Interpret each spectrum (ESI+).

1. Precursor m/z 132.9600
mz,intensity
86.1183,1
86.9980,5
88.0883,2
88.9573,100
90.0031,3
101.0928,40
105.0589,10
Likely inorganic or metal-containing ion. This scan alone may not settle the call. Estimated probability 0.78. It comes off at 11.8 min.

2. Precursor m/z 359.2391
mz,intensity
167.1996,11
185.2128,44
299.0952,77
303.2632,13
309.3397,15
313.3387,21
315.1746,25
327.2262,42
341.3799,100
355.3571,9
Likely siloxane background ion. This scan alone may not settle the call. Estimated probability 0.93. It comes off at 11.7 min.

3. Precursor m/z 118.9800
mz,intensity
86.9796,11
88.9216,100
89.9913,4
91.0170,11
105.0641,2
Likely inorganic or metal-containing ion. This scan alone may not settle the call. Estimated probability 0.78. It comes off at 12.1 min.

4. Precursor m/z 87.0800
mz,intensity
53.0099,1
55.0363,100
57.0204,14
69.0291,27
Ion formula C5H11O+; adduct and structure open. This scan alone may not settle the call. Much of the strong signal is not assigned to this ion. It comes off at 13.5 min.

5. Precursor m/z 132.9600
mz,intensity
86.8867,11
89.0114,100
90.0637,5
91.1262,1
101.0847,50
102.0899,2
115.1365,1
Likely inorganic or metal-containing ion. This scan alone may not settle the call. Estimated probability 0.78. It comes off at 11.8 min.

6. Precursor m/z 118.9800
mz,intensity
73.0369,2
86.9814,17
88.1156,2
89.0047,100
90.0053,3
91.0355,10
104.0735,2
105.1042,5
Likely inorganic or metal-containing ion. This scan alone may not settle the call. Estimated probability 0.78. It comes off at 12.1 min.

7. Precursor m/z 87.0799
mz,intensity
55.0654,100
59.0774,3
Tentative composition C5H11O+. Much of the strong signal is not assigned to this ion. It comes off at 12.1 min.

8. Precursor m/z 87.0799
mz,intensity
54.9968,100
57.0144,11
Tentative composition C5H11O+. This scan alone may not settle the call. Much of the strong signal is not assigned to this ion. It comes off at 13.1 min.

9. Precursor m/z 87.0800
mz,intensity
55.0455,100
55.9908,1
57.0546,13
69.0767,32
Tentative composition C5H11O+. Much of the strong signal is not assigned to this ion. It comes off at 13.5 min.

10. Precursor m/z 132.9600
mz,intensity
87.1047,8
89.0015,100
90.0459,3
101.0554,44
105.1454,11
Likely inorganic or metal-containing ion. This scan alone may not settle the call. Estimated probability 0.78. It comes off at 11.8 min.

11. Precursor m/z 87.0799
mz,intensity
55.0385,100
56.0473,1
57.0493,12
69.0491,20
Tentative composition C5H11O+. This scan alone may not settle the call. Much of the strong signal is not assigned to this ion. It comes off at 13.2 min.

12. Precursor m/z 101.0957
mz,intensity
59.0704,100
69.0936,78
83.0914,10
Tentative composition C6H13O+. Much of the strong signal is not assigned to this ion. It comes off at 13.4 min.

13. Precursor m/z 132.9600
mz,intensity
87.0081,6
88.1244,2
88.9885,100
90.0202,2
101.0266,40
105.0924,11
Likely inorganic or metal-containing ion. This scan alone may not settle the call. Estimated probability 0.78. It comes off at 11.7 min.

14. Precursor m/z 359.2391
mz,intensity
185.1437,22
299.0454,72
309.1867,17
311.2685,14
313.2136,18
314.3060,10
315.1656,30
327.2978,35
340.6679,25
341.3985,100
Likely siloxane background ion. This scan alone may not settle the call. Estimated probability 0.93. It comes off at 11.8 min.

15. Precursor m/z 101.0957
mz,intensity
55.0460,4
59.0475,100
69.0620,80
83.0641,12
Losses from the precursor: C3H6 to 59.0475. Likely formula C6H12O ([M+H]+, ion C6H13O+). This scan alone may not settle the call. Estimated probability 0.80. It comes off at 13.5 min.
Ranked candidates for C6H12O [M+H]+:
- Methyl isobutyl ketone, CC(=O)CC(C)C, p=30%
- 1-methoxypent-1-ene, CCCC=COC, p=19%
- 1-methoxy-3-methylbut-1-ene, COC=CC(C)C, p=7%
- other, p=44%

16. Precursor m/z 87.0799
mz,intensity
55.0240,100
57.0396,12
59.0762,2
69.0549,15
Tentative composition C5H11O+. This scan alone may not settle the call. Much of the strong signal is not assigned to this ion. It comes off at 13.0 min.

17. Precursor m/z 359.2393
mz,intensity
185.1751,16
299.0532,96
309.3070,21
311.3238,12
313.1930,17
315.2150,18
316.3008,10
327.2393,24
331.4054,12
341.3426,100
Likely siloxane background ion. This scan alone may not settle the call. Estimated probability 0.93. It comes off at 11.8 min.

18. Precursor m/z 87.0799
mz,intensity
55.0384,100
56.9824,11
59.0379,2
Tentative composition C5H11O+. Much of the strong signal is not assigned to this ion. It comes off at 12.3 min.

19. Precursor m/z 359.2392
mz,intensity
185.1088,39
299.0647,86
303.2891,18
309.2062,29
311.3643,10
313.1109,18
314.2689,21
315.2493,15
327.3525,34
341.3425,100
Likely siloxane background ion. This scan alone may not settle the call. Estimated probability 0.93. It comes off at 11.8 min.

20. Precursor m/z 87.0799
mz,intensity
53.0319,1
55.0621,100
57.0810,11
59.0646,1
Tentative composition C5H11O+. Much of the strong signal is not assigned to this ion. It comes off at 13.1 min.

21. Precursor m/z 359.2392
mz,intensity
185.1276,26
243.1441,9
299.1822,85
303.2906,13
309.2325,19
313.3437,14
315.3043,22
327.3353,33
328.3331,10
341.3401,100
Likely siloxane background ion. This scan alone may not settle the call. Estimated probability 0.93. It comes off at 11.8 min.

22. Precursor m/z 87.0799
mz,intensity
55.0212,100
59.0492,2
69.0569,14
Tentative composition C5H11O+. Much of the strong signal is not assigned to this ion. It comes off at 13.2 min.

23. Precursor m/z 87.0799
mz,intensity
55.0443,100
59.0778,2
Tentative composition C5H11O+. This scan alone may not settle the call. Much of the strong signal is not assigned to this ion. It comes off at 12.4 min.

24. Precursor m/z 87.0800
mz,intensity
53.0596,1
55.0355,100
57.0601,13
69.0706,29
Tentative composition C5H11O+. This scan alone may not settle the call. Much of the strong signal is not assigned to this ion. It comes off at 13.5 min.

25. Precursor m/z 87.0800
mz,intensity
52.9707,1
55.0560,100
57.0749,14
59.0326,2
Tentative composition C5H11O+. Much of the strong signal is not assigned to this ion. It comes off at 13.4 min.

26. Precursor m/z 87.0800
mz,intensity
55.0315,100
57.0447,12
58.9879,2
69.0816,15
Tentative composition C5H11O+. This scan alone may not settle the call. Much of the strong signal is not assigned to this ion. It comes off at 12.0 min.

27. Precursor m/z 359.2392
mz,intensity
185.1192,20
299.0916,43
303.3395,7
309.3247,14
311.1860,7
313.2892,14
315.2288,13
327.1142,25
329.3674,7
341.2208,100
Likely siloxane background ion. This scan alone may not settle the call. Estimated probability 0.93. It comes off at 11.8 min.

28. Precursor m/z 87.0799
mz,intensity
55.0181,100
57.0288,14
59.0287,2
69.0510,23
Ion formula C5H11O+; adduct and structure open. This scan alone may not settle the call. Much of the strong signal is not assigned to this ion. It comes off at 13.3 min.

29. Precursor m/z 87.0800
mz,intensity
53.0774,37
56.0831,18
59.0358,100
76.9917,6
Tentative composition C5H11O+. Much of the strong signal is not assigned to this ion. It comes off at 12.1 min.

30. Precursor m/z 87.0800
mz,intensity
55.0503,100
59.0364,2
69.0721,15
Likely formula C5H10O ([M+H]+, ion C5H11O+). Much of the strong signal is not assigned to this ion. It comes off at 12.0 min.

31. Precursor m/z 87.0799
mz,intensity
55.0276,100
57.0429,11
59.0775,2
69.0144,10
Tentative composition C5H11O+. Much of the strong signal is not assigned to this ion. It comes off at 12.6 min.

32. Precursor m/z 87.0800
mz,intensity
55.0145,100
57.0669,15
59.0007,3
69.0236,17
Tentative composition C5H11O+. This scan alone may not settle the call. Much of the strong signal is not assigned to this ion. It comes off at 12.0 min.

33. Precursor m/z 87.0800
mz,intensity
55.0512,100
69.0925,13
Ion formula C5H11O+; adduct and structure open. This scan alone may not settle the call. Much of the strong signal is not assigned to this ion. It comes off at 12.0 min.

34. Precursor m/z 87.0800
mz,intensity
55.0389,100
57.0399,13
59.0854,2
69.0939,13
Tentative composition C5H11O+. This scan alone may not settle the call. Much of the strong signal is not assigned to this ion. It comes off at 12.0 min.

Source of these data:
Species: Homo sapiens
Acquired on: LTQ Orbitrap Velos (Thermo Scientific)
Study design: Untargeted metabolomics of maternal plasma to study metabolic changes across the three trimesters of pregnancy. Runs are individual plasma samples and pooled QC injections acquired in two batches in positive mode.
Material: maternal plasma
Dataset: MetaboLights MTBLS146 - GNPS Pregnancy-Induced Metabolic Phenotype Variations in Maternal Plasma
Tags: Homo sapiens
